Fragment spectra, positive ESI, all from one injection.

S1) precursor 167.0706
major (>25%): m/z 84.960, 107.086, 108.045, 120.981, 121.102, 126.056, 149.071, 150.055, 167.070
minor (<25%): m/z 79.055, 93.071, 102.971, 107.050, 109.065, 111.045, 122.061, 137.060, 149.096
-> C9H11O3+; most likely C9H10O3 as [M+H]+. No structure assigned. Some main peaks are unassigned, so the spectrum may be mixed. Retention 394 s.

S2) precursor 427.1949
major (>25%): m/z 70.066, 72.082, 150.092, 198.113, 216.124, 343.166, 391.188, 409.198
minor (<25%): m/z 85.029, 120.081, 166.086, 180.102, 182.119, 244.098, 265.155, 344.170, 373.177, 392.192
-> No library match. Formula: undetermined. Low-mass fragments fit 150.092 C9H12NO+, 120.081 C8H10N+, 85.029 C4H5O2+, 72.082 C4H10N+, 70.066 C4H8N+. Retention 384 s.

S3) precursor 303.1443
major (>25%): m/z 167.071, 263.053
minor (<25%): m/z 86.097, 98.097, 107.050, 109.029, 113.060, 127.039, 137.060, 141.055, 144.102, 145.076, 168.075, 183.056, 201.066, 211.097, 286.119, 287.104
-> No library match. Formula: undetermined. Mass differences fit NH3 to 286.119. Low-mass fragments fit 144.102 C7H14NO2+, 141.055 C7H9O3+, 127.039 C6H7O3+, 113.060 C6H9O2+, 109.029 C6H5O2+, 107.050 C7H7O+, 98.097 C6H12N+. Retention 385 s.

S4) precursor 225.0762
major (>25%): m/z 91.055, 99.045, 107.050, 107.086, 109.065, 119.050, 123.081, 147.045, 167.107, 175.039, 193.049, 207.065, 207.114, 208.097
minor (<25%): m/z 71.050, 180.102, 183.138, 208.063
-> Tentatively Sinapic acid, COc1cc(C=CC(=O)O)cc(OC)c1O or a related isomer (C11H12O5, [M+H]+). Estimated probability 0.68. Retention 389 s.
Candidates for C11H12O5 [M+H]+, with the chance of each: Sinapic acid, COc1cc(C=CC(=O)O)cc(OC)c1O, p=0.25; something else, p=0.75
Peaks: 71.050 C4H7O+ (loss of C7H6O4); 91.055 C7H7+ (loss of C4H6O5); 99.045 C5H7O2+ (loss of C6H6O3); 107.050 C7H7O+ (loss of C4H6O4); 107.086 C8H11+ (loss of C3H2O5); 109.065 C7H9O+ (loss of C4H4O4); 119.050 C8H7O+ (loss of C3H6O4); 123.081 C8H11O+ (loss of C3H2O4); 147.045 C9H7O2+ (loss of C2H6O3); 175.039 C10H7O3+ (loss of CH6O2)

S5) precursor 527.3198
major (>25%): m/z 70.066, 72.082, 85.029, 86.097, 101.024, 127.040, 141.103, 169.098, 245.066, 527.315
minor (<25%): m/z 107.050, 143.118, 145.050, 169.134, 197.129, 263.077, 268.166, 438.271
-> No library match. Formula: undetermined. Low-mass fragments fit 169.134 C9H17N2O+, 169.098 C8H13N2O2+, 145.050 C6H9O4+, 143.118 C7H15N2O+, 141.103 C7H13N2O+, 127.040 C6H7O3+, 107.050 C7H7O+, 101.024 C4H5O3+, 86.097 C5H12N+, 85.029 C4H5O2+, 72.082 C4H10N+, 70.066 C4H8N+. Retention 395 s.

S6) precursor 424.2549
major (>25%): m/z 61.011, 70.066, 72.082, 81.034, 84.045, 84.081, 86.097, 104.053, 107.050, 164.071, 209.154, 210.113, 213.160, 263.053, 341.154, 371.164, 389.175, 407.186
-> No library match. Formula: undetermined. Low-mass fragments fit 107.050 C7H7O+, 86.097 C5H12N+, 84.081 C5H10N+, 84.045 C4H6NO+, 81.034 C5H5O+, 72.082 C4H10N+, 70.066 C4H8N+. Retention 387 s.

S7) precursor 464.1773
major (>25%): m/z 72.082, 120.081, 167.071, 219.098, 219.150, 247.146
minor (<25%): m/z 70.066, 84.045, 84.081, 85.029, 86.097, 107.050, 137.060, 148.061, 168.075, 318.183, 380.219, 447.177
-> Best ion formula, uncertain: C19H30NO12+. Another ion of the same compound would help confirm this. Estimated probability 0.84. Retention 387 s.
Peaks: 85.029 C4H5O2+; 107.050 C7H7O+; 137.060 C8H9O2+; 167.071 C9H11O3+

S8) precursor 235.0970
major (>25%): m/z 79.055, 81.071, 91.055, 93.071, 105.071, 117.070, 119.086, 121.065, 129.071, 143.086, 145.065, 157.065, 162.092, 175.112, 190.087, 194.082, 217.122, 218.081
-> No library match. Formula: undetermined. Low-mass fragments fit 157.065 C11H9O+, 143.086 C11H11+, 129.071 C10H9+, 121.065 C8H9O+, 119.086 C9H11+, 117.070 C9H9+, 105.071 C8H9+, 93.071 C7H9+, 91.055 C7H7+, 81.071 C6H9+, 79.055 C6H7+. Retention 393 s.

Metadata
Sample origin: Cyrtopodium glutiniferum
Mass spectrometer: Q Exactive Plus
Preparation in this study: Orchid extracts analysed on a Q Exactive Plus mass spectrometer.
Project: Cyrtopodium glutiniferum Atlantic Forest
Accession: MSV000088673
